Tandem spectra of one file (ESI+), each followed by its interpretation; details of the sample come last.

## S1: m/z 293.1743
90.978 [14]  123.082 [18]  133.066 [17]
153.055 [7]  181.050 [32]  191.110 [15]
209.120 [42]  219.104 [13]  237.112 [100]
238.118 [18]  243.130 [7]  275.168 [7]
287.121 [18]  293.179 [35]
Ion formula probably C17H25O4+. RT = 282 s

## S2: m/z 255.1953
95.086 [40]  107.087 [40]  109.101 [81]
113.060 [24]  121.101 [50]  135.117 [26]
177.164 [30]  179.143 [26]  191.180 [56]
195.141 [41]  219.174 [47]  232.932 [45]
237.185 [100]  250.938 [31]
The ion is C15H27O3+. RT = 275 s

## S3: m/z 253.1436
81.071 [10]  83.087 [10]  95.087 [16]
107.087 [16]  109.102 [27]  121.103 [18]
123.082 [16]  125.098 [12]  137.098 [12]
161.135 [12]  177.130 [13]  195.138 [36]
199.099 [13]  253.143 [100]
Ion formula probably C14H21O4+. RT = 270 s

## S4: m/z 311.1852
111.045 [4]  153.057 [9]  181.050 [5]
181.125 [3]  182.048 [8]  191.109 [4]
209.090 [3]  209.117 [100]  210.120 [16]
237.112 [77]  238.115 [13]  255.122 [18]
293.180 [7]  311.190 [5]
C17H27O5+; most likely C17H26O5 as [M+H]+. No structure assigned. (p = 0.82). RT = 276 s.
Peak assignments: 311.190 = C17H27O5+ (precursor); 237.112 = C13H17O4+ (loss of C4H10O); 209.117 = C12H17O3+; 181.050 = C9H9O4+; 111.045 = C6H7O2+

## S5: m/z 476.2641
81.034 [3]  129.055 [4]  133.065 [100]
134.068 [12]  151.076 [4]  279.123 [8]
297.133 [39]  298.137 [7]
Ion formula probably C26H38NO7+. (p = 0.52). RT = 279 s.
Peak assignments: 297.133 = C15H21O6+; 279.123 = C15H19O5+; 151.076 = C9H11O2+; 133.065 = C9H9O+

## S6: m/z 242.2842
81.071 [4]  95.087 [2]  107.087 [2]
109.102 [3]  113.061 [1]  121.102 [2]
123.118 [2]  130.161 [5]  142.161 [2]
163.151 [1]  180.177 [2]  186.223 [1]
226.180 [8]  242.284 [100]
Ion formula probably C16H36N+. RT = 285 s

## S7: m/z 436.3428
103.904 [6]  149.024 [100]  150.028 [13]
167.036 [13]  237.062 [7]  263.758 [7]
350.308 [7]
Ion formula probably C26H46NO4+. This scan alone may not settle the call. (p = 0.89). RT = 287 s.
Peak assignments: 149.024 = C8H5O3+
Ranked candidates for C26H42O4 [M+NH4]+: 11% Dinonyl phthalate, CCCCCCCCCOC(=O)c1ccccc1C(=O)OCCCCCCCCC; 5% 2-(16-methylheptadecan-7-yloxycarbonyl)benzoic acid, CCCCCCC(CCCCCCCCC(C)C)OC(=O)c1ccccc1C(=O)O; 5% 2-octadecoxycarbonylbenzoic acid, CCCCCCCCCCCCCCCCCCOC(=O)c1ccccc1C(=O)O; 4% Octyl decyl phthalate, CCCCCCCCCCOC(=O)c1ccccc1C(=O)OCCCCCCCC; 4% 2-(2-methylheptadecan-4-yloxycarbonyl)benzoic acid, CCCCCCCCCCCCCC(CC(C)C)OC(=O)c1ccccc1C(=O)O; 71% something else

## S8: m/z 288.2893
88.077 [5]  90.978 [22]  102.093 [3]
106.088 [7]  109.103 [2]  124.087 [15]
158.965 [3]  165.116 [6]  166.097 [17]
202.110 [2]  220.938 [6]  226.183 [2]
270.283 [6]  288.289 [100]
C17H38NO2+; most likely C17H34O2 as [M+NH4]+. No structure assigned. RT = 283 s

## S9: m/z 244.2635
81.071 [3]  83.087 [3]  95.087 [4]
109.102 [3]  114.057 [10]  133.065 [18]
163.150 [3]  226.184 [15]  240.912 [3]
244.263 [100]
Ion formula probably C15H34NO+. RT = 276 s

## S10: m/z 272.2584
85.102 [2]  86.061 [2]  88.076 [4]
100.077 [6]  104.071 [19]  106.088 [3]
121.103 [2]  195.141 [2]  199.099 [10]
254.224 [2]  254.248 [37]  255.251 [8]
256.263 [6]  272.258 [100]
Ion formula probably C16H34NO2+. This scan alone may not settle the call. (p = 0.78). RT = 272 s.
Peak assignments: 272.258 = C16H34NO2+ (precursor); 254.248 = C16H32NO+ (loss of H2O); 104.071 = C4H10NO2+; 88.076 = C4H10NO+

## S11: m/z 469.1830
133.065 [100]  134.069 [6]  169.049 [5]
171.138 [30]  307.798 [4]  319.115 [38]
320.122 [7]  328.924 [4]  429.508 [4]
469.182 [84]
Small ions: 171.138 C10H19O2+. Formula: undetermined. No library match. RT = 274 s

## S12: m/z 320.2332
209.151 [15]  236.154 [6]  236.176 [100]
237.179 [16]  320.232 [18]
Candidate ion formulas, none certain: C18H30N3O2+ (score 0.12, explains 36%). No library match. RT = 285 s

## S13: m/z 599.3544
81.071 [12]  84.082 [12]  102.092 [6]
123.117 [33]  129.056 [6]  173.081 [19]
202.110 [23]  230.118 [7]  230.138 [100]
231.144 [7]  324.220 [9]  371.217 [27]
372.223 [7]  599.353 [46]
Small ions: 123.117 C9H15+, 102.092 C5H12NO+. Formula: undetermined. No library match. RT = 274 s

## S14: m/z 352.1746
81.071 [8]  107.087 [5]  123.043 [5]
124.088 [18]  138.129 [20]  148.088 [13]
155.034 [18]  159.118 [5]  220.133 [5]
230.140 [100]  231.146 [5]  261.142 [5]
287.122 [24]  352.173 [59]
Ion formula probably C16H27NNaO6+. Another ion of the same compound would help confirm this. (p = 0.75). RT = 282 s.
Peak assignments: 352.173 = C16H27NNaO6+ (precursor); 230.140 = C11H20NO4+; 220.133 = C13H18NO2+; 159.118 = C12H15+; 155.034 = C7H7O4+; 148.088 = C10H12O+•; 123.043 = C5H8NaO2+; 107.087 = C8H11+; 81.071 = C6H9+

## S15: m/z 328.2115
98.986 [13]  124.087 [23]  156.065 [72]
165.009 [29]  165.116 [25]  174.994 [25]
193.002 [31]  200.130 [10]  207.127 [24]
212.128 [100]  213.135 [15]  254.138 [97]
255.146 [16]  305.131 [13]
The ion is C17H30NO5+. This scan alone may not settle the call. (p = 0.93). RT = 287 s.
Peak assignments: 254.138 = C13H20NO4+ (loss of C4H10O); 212.128 = C11H18NO3+; 207.127 = C12H17NO2+•; 165.116 = C10H15NO+•; 156.065 = C7H10NO3+

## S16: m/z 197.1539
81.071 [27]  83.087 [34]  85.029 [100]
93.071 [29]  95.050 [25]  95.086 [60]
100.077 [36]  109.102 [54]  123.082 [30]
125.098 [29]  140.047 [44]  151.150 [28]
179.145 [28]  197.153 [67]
The ion is C12H21O2+. This scan alone may not settle the call. RT = 286 s

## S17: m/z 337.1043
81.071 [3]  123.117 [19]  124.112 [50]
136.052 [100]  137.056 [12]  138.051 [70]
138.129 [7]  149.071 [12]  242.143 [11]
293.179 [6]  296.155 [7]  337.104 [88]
The ion is C18H18NaO5+. Another ion of the same compound would help confirm this. RT = 283 s

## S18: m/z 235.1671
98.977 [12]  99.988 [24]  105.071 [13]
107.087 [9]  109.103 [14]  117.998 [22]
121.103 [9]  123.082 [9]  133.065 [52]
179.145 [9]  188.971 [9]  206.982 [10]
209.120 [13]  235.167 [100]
Formula: undetermined. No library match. RT = 278 s

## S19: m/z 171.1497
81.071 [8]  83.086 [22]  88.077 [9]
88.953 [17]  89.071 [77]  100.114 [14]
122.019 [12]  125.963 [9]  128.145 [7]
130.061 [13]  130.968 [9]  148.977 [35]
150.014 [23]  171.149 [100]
C9H19N2O+; most likely C9H18N2O as [M+H]+. No structure assigned. RT = 271 s

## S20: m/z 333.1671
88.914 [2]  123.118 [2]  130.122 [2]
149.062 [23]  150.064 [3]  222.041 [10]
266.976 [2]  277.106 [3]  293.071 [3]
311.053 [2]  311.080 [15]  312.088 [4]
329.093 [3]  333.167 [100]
The ion is C17H26NaO5+. Another ion of the same compound would help confirm this. RT = 276 s

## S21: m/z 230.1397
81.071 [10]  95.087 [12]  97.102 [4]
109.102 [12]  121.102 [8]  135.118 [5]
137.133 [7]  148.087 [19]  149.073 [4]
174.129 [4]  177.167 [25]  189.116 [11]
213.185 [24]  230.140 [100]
The ion is C12H16N5+. This scan alone may not settle the call. RT = 277 s

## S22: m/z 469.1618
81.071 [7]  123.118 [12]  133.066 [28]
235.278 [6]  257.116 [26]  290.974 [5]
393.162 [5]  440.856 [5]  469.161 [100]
The ion is C24H30KO7+. Another ion of the same compound would help confirm this. RT = 280 s

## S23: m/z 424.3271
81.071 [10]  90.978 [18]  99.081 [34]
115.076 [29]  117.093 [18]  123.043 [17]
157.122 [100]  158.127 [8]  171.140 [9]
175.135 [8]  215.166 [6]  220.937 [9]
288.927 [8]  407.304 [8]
[M+NH4]+ of C21H42O7; best candidate, uncertain: C=CCOCC(C)OCC(C)OCC(C)OCC(C)OCC(C)OCC(C)O. Class: Organooxygen compounds. This scan alone may not settle the call. (p = 0.56). RT = 273 s.
Peak assignments: 215.166 = C12H23O3+; 157.122 = C9H17O2+; 115.076 = C6H11O2+; 99.081 = C6H11O+; 81.071 = C6H9+
Ranked candidates for C21H42O7 [M+NH4]+: 56% C=CCOCC(C)OCC(C)OCC(C)OCC(C)OCC(C)OCC(C)O; 44% something else

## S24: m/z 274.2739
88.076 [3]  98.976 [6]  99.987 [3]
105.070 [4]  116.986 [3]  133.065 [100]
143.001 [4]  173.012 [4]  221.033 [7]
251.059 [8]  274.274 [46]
The ion is C16H36NO2+. RT = 278 s

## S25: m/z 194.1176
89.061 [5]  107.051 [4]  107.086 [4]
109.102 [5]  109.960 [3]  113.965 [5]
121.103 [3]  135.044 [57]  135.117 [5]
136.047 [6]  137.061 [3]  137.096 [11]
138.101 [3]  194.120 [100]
Neutral losses: C3H9N to 135.044. Small ions: 135.117 C10H15+, 109.102 C8H13+, 107.086 C8H11+. Candidate ion formulas, none certain: C11H16NO2+ (score 0.48, explains 40%). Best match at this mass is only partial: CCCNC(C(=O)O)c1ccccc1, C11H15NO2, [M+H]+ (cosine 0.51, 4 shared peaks). RT = 275 s

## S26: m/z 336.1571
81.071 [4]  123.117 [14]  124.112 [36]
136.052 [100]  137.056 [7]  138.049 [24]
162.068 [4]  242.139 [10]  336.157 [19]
Ion formula probably C15H27ClNO5+. (p = 0.50). RT = 284 s.
Peak assignments: 336.157 = C15H27ClNO5+ (precursor); 242.139 = C12H20NO4+ (loss of C3H7ClO); 136.052 = C5H11ClNO+; 124.112 = C8H14N+; 123.117 = C9H15+
Ranked candidates for C15H26ClNO5 [M+H]+: 15% CC1(C)CC(OC(=O)CCC(=O)O)CC(C)(C)N1OCCCl (in silico); 85% something else

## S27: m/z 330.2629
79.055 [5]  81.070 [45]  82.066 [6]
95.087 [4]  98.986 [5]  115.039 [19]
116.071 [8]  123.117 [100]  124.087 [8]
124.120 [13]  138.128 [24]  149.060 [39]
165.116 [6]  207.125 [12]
Ion formula probably C18H36NO4+. This scan alone may not settle the call. (p = 0.72). RT = 279 s.
Peak assignments: 149.060 = C9H9O2+; 123.117 = C9H15+; 115.039 = C5H7O3+; 95.087 = C7H11+; 81.070 = C6H9+

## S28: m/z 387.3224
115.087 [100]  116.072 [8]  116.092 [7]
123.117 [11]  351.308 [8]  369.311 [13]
[M+H]+ of C21H42N2O4; a weak lead is 3-hydroxyhexadecanoyl ornithine, CCCCCCCCCCCCCC(O)CC(=O)NC(CCCN)C(=O)O or something close to it. (p = 0.61). RT = 287 s.
Peak assignments: 369.311 = C21H41N2O3+ (loss of H2O); 123.117 = C9H15+; 115.087 = C5H11N2O+
Ranked candidates for C21H42N2O4 [M+H]+: 61% 3-hydroxyhexadecanoyl ornithine, CCCCCCCCCCCCCC(O)CC(=O)NC(CCCN)C(=O)O; 39% something else

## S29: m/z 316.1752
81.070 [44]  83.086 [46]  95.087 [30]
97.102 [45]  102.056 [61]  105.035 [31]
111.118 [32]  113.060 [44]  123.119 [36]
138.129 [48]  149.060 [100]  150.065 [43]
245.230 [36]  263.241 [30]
The ion is C15H26NO6+. RT = 283 s

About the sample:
Organism: Homo sapiens
MS platform: Q Exactive
Preparation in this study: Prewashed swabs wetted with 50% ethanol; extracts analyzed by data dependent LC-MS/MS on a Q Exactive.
Material: skin and surface swab
Extract: 50% ethanol swab
Dataset: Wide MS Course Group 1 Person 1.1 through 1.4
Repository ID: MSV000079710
